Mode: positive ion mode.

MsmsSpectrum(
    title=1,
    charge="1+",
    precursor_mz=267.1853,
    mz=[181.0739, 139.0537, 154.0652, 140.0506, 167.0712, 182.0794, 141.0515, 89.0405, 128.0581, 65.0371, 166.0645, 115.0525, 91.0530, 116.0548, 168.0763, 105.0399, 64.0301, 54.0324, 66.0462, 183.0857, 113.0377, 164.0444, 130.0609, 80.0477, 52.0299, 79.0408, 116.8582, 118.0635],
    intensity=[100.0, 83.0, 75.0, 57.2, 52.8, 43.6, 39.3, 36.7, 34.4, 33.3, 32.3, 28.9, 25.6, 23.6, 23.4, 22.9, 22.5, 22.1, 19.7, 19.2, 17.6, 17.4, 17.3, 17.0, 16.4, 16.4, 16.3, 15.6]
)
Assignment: Reads as calcium adduct ion (CaC14H29NO+). Estimated probability 0.55. Eluted at 108 s.

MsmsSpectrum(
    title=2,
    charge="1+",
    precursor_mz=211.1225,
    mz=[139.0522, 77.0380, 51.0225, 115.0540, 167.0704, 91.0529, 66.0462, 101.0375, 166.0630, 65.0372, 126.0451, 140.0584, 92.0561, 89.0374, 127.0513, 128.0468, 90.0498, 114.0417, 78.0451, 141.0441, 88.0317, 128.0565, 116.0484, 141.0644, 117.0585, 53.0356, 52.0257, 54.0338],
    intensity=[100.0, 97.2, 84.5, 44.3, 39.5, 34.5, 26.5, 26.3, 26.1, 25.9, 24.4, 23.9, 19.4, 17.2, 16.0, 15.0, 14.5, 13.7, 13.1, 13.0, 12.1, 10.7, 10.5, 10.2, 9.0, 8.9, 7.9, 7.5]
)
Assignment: Likely formula C14H14N2 ([M+H]+, ion C14H15N2+). Estimated probability 0.86. Eluted at 114 s.
Assigned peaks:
  51.0225 C4H3+
  54.0338 C3H4N+
  65.0372 C5H5+
  77.0380 C6H5+
  89.0374 C7H5+
  91.0529 C7H7+
  101.0375 C8H5+
  115.0540 C9H7+ (loss of C5H8N2)
  116.0484 C8H6N+ (loss of C6H9N)
  139.0522 C11H7+ (loss of C3H8N2)
  141.0441 C9H5N2+ (loss of C5H10)
  166.0630 C12H8N+ (loss of C2H7N)
Possible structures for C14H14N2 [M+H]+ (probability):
  N,N-diphenylaziridin-1-amine, c1ccc(N(c2ccccc2)N2CC2)cc1: 0.07
  2-ethenyl-1,1-diphenylhydrazine, C=CNN(c1ccccc1)c1ccccc1: 0.05
  something else: 0.88

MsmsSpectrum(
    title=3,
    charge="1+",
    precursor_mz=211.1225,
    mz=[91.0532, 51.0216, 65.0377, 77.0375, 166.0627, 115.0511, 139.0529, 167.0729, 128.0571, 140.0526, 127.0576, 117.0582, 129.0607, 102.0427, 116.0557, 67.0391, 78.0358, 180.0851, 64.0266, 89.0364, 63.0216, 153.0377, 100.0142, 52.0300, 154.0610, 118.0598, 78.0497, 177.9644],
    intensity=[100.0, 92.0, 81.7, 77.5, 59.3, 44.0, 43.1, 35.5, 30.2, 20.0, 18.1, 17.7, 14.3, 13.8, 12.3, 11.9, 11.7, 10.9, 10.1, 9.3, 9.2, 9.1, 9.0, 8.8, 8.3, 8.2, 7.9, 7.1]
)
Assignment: Likely formula C14H14N2 ([M+H]+, ion C14H15N2+). A better scan would help confirm this. Estimated probability 0.81. Eluted at 115 s.
Assigned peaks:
  51.0216 C4H3+
  63.0216 C5H3+
  65.0377 C5H5+
  77.0375 C6H5+
  91.0532 C7H7+
  139.0529 C11H7+ (loss of C3H8N2)

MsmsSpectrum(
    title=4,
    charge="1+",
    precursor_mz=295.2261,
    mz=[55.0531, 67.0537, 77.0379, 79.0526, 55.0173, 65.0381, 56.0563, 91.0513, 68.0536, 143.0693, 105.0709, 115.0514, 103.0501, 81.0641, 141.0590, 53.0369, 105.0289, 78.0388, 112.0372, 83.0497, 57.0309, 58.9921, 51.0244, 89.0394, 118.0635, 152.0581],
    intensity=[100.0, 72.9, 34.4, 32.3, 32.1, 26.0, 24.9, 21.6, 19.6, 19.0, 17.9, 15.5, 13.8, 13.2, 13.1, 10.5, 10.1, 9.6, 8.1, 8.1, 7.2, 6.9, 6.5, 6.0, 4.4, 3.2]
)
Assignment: Likely formula C18H30O3 ([M+H]+, ion C18H31O3+). Estimated probability 0.84. Eluted at 115 s.
Assigned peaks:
  53.0369 C4H5+
  55.0173 C3H3O+
  55.0531 C4H7+
  65.0381 C5H5+
  67.0537 C5H7+
  77.0379 C6H5+
  79.0526 C6H7+
  83.0497 C5H7O+
  89.0394 C7H5+
  105.0709 C8H9+
  143.0693 C7H11O3+

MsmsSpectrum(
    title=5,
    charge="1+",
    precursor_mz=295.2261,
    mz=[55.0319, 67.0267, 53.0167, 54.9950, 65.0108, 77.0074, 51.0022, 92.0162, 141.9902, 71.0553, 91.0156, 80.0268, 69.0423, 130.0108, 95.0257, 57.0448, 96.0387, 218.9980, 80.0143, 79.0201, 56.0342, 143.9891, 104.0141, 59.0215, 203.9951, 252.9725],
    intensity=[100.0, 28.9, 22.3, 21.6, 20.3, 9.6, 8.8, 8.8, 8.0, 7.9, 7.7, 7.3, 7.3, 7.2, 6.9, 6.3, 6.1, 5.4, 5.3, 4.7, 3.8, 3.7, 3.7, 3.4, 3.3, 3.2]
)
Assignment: Ion formula C18H31O3+; adduct and structure open. A better scan would help confirm this. Some main peaks are unassigned, so the spectrum may be mixed. Eluted at 115 s.

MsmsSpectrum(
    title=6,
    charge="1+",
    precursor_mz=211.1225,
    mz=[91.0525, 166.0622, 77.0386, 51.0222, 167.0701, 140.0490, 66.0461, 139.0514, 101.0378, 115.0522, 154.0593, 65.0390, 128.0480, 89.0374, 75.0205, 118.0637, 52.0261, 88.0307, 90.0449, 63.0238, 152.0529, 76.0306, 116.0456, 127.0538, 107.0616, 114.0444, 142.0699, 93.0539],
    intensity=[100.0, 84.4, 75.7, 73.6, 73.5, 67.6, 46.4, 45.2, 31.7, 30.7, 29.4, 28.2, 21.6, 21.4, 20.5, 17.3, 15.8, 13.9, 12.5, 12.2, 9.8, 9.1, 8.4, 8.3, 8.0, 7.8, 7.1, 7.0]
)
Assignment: Likely formula C14H14N2 ([M+H]+, ion C14H15N2+). Estimated probability 0.87. Eluted at 116 s.
Assigned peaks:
  51.0222 C4H3+
  63.0238 C5H3+
  65.0390 C5H5+
  77.0386 C6H5+
  89.0374 C7H5+
  91.0525 C7H7+
  101.0378 C8H5+
  107.0616 C6H7N2+
  115.0522 C9H7+ (loss of C5H8N2)
  118.0637 C8H8N+ (loss of C6H7N)
  127.0538 C10H7+ (loss of C4H8N2)
  128.0480 C9H6N+ (loss of C5H9N)
  140.0490 C10H6N+ (loss of C4H9N)
Possible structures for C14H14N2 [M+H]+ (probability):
  N,N-diphenylaziridin-1-amine, c1ccc(N(c2ccccc2)N2CC2)cc1: 0.07
  2-ethenyl-1,1-diphenylhydrazine, C=CNN(c1ccccc1)c1ccccc1: 0.05
  something else: 0.88

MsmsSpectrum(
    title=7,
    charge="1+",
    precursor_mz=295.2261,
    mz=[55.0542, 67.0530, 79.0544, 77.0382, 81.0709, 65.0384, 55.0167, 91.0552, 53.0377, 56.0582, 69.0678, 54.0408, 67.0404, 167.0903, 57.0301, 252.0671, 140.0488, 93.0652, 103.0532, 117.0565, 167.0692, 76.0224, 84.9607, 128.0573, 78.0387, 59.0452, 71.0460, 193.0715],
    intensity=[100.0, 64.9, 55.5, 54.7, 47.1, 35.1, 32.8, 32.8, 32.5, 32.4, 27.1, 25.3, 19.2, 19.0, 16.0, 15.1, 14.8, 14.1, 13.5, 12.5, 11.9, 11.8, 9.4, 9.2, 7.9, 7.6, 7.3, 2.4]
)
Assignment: Likely formula C18H30O3 ([M+H]+, ion C18H31O3+). Estimated probability 0.83. Eluted at 116 s.
Assigned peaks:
  53.0377 C4H5+
  55.0167 C3H3O+
  55.0542 C4H7+
  65.0384 C5H5+
  67.0530 C5H7+
  77.0382 C6H5+
  79.0544 C6H7+
  81.0709 C6H9+
  91.0552 C7H7+
  103.0532 C8H7+
  167.0692 C9H11O3+

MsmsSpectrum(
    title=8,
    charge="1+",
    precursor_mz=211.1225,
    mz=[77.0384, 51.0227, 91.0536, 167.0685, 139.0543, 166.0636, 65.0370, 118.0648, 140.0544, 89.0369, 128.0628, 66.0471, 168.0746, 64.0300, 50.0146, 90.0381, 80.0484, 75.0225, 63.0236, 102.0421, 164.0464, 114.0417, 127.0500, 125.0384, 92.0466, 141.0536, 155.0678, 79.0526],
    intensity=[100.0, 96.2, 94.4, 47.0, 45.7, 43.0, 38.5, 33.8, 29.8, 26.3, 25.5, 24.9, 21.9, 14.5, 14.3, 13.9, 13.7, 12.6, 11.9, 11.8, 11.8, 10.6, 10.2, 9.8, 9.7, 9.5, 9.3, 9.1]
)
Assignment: Likely formula C14H14N2 ([M+H]+, ion C14H15N2+). Estimated probability 0.88. Eluted at 116 s.
Assigned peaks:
  51.0227 C4H3+
  63.0236 C5H3+
  65.0370 C5H5+
  77.0384 C6H5+
  79.0526 C6H7+
  80.0484 C5H6N+
  89.0369 C7H5+
  91.0536 C7H7+
  118.0648 C8H8N+ (loss of C6H7N)
  139.0543 C11H7+ (loss of C3H8N2)
  166.0636 C12H8N+ (loss of C2H7N)
Possible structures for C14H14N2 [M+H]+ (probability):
  N,N-diphenylaziridin-1-amine, c1ccc(N(c2ccccc2)N2CC2)cc1: 0.07
  2-ethenyl-1,1-diphenylhydrazine, C=CNN(c1ccccc1)c1ccccc1: 0.05
  something else: 0.88

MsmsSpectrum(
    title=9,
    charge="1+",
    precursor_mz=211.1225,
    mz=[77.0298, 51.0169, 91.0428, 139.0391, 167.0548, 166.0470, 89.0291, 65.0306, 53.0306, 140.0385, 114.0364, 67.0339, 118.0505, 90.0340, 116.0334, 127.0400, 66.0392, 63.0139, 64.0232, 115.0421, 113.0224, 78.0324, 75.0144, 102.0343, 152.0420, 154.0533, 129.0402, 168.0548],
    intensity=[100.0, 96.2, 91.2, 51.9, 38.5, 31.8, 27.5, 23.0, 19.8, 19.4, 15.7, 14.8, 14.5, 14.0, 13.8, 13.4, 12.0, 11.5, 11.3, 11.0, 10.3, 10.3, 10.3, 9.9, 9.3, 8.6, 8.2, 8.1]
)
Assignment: Tentative composition C14H15N2+. A better scan would help confirm this. Some main peaks are unassigned, so the spectrum may be mixed. Eluted at 117 s.

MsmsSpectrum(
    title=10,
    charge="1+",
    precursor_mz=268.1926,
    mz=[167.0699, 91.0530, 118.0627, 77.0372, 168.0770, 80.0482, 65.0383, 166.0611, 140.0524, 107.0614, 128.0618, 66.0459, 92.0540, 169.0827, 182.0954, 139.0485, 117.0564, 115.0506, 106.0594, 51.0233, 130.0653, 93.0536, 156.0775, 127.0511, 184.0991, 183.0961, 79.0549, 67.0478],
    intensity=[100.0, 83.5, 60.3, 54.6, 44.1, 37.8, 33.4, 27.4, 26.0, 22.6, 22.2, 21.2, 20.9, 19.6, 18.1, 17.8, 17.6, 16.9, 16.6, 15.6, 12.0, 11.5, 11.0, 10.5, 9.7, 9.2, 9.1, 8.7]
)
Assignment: Small ions: 93.0536 C3H9O3+, 79.0549 C6H7+, 51.0233 C4H3+. Eluted at 117 s.

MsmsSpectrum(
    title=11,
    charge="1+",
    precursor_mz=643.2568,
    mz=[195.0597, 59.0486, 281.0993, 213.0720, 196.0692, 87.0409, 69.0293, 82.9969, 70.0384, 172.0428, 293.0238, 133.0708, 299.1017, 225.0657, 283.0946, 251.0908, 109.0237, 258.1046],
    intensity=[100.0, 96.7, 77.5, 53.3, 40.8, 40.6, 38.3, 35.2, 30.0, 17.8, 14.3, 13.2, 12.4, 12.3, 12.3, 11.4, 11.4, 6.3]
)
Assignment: Small ions: 70.0384 C2H4N3+, 59.0486 C3H7O+. Eluted at 118 s.

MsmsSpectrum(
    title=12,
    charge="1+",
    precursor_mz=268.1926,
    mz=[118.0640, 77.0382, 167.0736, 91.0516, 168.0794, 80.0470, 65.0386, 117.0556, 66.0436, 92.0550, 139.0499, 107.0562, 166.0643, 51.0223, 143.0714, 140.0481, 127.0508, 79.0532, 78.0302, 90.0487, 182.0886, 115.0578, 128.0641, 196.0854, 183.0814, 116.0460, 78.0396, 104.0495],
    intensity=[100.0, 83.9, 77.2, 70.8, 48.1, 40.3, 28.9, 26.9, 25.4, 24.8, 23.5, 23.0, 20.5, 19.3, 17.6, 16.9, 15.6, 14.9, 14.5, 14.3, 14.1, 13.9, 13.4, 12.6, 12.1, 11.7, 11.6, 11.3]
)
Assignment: Small ions: 65.0386 C5H5+. Eluted at 118 s.

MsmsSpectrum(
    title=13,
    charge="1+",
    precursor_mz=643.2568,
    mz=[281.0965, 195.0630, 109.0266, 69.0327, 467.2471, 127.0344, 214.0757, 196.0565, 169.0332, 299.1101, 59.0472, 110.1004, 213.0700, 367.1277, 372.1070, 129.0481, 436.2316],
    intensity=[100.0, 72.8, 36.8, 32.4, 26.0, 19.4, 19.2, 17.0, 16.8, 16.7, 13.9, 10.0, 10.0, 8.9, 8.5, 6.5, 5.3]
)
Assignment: Tentative composition C28H44NaO15+. Estimated probability 0.54. Eluted at 119 s.
Assigned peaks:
  69.0327 C4H5O+
  169.0332 C4H9O7+
  213.0700 C17H9+
Possible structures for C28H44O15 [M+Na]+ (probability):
  CC(O)CC(=O)OC(C)CC(=O)OC(C)CC(=O)OC(C)CC(=O)OC(C)CC(=O)OC(C)CC(=O)OC(C)CC(=O)O: 0.43
  something else: 0.57

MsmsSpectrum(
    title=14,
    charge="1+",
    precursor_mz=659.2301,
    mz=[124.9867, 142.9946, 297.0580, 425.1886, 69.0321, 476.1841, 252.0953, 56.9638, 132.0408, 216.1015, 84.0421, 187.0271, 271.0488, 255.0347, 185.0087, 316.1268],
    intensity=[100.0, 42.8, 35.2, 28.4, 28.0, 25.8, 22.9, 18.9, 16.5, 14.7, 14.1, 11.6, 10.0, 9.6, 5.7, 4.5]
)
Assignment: No confident match or formula. Eluted at 119 s.

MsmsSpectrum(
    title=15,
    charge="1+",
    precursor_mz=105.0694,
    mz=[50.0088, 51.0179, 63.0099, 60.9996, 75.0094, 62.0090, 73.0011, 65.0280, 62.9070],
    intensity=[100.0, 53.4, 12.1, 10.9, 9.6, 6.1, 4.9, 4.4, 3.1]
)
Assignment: Ion formula C8H9+; adduct and structure open. Some main peaks are unassigned, so the spectrum may be mixed. Eluted at 121 s.

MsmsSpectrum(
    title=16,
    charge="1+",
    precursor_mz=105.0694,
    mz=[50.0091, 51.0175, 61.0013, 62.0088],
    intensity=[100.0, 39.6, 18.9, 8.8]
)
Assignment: Ion formula C8H9+; adduct and structure open. Some main peaks are unassigned, so the spectrum may be mixed. Eluted at 121 s.

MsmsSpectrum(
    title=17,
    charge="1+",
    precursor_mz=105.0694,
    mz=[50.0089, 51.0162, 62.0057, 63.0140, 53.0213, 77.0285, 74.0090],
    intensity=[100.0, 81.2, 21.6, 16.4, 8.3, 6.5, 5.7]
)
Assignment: Ion formula C8H9+; adduct and structure open. Some main peaks are unassigned, so the spectrum may be mixed. Eluted at 121 s.

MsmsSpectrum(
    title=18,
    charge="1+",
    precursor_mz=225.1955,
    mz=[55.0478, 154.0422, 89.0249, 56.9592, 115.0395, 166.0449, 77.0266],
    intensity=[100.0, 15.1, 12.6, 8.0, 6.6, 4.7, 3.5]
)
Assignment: Ion formula C13H25N2O+; adduct and structure open. A better scan would help confirm this. Some main peaks are unassigned, so the spectrum may be mixed. Eluted at 123 s.

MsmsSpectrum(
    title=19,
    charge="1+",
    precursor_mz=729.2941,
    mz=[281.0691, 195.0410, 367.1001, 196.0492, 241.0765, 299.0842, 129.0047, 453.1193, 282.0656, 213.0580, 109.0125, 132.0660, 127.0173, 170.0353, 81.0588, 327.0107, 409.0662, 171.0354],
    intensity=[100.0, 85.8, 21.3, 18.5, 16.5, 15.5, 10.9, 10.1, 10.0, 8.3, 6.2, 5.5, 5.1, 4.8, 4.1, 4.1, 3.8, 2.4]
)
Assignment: Ranked ion formulas (unconfirmed): C38H46N2NaO11+, score 0.10. Eluted at 125 s.

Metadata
Organism: Antarctic bacteria
Acquired on: Agilent QTOF
Study: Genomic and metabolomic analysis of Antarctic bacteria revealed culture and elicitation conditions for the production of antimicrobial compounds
